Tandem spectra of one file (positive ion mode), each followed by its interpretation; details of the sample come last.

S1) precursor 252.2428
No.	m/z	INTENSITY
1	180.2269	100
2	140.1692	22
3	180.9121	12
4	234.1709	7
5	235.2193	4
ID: Ion formula C15H30N3+; adduct and structure open. A better scan would help confirm this. Some main peaks are unassigned, so the spectrum may be mixed. Eluted at 13.9 min.

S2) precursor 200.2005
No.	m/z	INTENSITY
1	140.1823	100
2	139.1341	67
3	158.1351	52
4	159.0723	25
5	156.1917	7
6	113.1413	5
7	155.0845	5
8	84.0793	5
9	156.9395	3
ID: Ion formula C12H26NO+; adduct and structure open. Some main peaks are unassigned, so the spectrum may be mixed. Eluted at 14.1 min.

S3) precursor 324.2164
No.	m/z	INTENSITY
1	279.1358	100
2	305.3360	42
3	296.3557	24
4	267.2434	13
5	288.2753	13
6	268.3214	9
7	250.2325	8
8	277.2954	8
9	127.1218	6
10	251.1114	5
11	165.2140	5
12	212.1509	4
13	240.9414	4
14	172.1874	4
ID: Ion formula probably C18H30NO4+. A better scan would help confirm this. Eluted at 14.1 min.

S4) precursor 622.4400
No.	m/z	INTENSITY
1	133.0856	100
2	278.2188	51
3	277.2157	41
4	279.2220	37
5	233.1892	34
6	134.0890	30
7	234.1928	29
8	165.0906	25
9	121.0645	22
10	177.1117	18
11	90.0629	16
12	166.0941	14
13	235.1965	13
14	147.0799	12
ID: Tentatively CCCCCCCCc1ccc(OCCOCCOCCOCCOCCOCCOCCOCCOCCO)cc1 or a related isomer (C32H58O10, [M+NH4]+). The selected precursor is its M+2 isotope peak. Eluted at 14.1 min.

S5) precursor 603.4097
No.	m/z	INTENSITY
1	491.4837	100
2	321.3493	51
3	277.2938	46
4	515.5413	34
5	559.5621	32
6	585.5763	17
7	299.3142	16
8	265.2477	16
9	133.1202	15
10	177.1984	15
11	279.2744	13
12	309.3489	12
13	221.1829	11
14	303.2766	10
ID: Ion formula probably C32H59O10+. A better scan would help confirm this. Some main peaks are unassigned, so the spectrum may be mixed. Eluted at 14.2 min.

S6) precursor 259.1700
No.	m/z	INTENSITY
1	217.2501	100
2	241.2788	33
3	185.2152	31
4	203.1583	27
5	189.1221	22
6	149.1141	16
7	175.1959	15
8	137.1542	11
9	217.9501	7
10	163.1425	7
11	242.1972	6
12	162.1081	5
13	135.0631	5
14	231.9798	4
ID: Ion formula C17H23O2+; adduct and structure open. A better scan would help confirm this. Some main peaks are unassigned, so the spectrum may be mixed. Eluted at 14.2 min.

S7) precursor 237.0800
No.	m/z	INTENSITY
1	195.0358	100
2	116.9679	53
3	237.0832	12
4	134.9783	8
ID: Reads as calcium adduct ion (CaC8H21O3S+). Eluted at 14.2 min.

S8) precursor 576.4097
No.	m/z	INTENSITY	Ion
1	133.0856	100	C6H13O3+
2	277.2158	80	C18H29O2+
3	233.1894	37	C16H25O+
4	165.0906	36	C10H13O2+
5	177.1117	27	C8H17O4+
6	121.0645	26	C8H9O+
7	209.1167	15	C12H17O3+
8	447.2578	13	C22H39O9+
9	147.0801	11	C10H11O+
10	321.2417	10
11	559.3829	8	C30H55O9+ (loss of NH3)
12	191.1063	6	C12H15O2+
13	259.2054	6	C18H27O+
14	131.0699	6	C6H11O3+
ID: Tentatively Anapoe-X-114, CC(C)(C)CC(C)(C)c1ccc(OCCOCCOCCOCCOCCOCCOCCOCCO)cc1 (C30H54O9, [M+NH4]+). Class: Benzene and substituted derivatives. Eluted at 14.3 min.
Structure candidates for C30H54O9 [M+NH4]+, most likely first: Anapoe-X-114, CC(C)(C)CC(C)(C)c1ccc(OCCOCCOCCOCCOCCOCCOCCOCCO)cc1 (0.61); not listed (0.39)

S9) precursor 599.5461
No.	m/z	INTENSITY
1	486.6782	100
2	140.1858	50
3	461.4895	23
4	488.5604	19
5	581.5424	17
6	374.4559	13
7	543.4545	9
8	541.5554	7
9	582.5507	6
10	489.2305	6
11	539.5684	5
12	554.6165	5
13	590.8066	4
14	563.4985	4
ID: Ion formula C35H67N8+; adduct and structure open. A better scan would help confirm this. Eluted at 14.4 min.

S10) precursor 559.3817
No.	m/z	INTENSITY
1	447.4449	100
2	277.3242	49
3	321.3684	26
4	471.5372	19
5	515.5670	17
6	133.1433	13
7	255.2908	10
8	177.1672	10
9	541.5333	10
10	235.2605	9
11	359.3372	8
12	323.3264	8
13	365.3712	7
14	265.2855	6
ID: Ion formula C30H55O9+; adduct and structure open. A better scan would help confirm this. Some main peaks are unassigned, so the spectrum may be mixed. Eluted at 14.4 min.

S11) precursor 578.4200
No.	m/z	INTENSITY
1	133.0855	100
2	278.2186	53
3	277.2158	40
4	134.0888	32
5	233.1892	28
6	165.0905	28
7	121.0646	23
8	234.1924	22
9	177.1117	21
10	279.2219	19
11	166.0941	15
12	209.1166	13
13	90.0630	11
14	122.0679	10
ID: No formula scored well. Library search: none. Eluted at 14.4 min.

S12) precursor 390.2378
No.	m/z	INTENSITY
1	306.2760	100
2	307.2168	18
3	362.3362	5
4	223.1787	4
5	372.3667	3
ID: Ion formula probably C21H32N3O4+. This ion alone may not settle the call. Some main peaks are unassigned, so the spectrum may be mixed. Eluted at 14.5 min.

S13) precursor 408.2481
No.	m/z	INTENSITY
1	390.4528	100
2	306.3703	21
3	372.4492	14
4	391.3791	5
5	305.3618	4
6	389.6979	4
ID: Ion formula probably C21H34N3O5+. A better scan would help confirm this. Some main peaks are unassigned, so the spectrum may be mixed. Eluted at 14.5 min.

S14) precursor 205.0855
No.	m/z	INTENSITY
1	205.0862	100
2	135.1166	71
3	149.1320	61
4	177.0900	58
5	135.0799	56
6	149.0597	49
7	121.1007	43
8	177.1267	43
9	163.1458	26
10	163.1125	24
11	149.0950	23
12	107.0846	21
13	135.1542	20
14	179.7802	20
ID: Ion formula probably C12H13O3+. Eluted at 14.5 min.

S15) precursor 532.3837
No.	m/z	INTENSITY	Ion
1	133.0855	100
2	277.2156	82	C18H29O2+ (*CCOCCOc1ccc(C(C)(C)CC(C)(C)C)cc1)
3	165.0905	49	C10H13O2+
4	233.1894	40	C16H25O+ (*CCOc1ccc(C(C)(C)CC(C)(C)C)cc1)
5	121.0645	33	C8H9O+
6	403.2314	32	C20H35O8+ (*c1ccc(OCCOCCOCCOCCOCCOCCOCCO)cc1)
7	177.1116	29
8	209.1166	24	C12H17O3+
9	321.2414	12
10	515.3566	12	C28H51O8+ (loss of NH3)
11	147.0800	12	C10H11O+
12	315.1793	7	C16H27O6+
13	191.1060	6	C12H15O2+
14	359.2054	5	C18H31O7+
ID: [M+NH4]+ of C28H50O8, probably CC(C)(C)CC(C)(C)c1ccc(OCCOCCOCCOCCOCCOCCOCCO)cc1. Class: Benzene and substituted derivatives. Eluted at 14.5 min.
Structure candidates for C28H50O8 [M+NH4]+, most likely first: CC(C)(C)CC(C)(C)c1ccc(OCCOCCOCCOCCOCCOCCOCCO)cc1 (0.74); not listed (0.26)

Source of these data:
Organism: Homo sapiens
Instrument: LTQ Orbitrap Velos
Study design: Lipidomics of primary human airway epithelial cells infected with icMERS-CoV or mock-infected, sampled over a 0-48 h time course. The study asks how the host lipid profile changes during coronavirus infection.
Material: primary human airway epithelial cells
Method: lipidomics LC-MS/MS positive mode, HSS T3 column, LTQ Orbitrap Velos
Treatment: icMERS-CoV infection
Time: 12 h
Study: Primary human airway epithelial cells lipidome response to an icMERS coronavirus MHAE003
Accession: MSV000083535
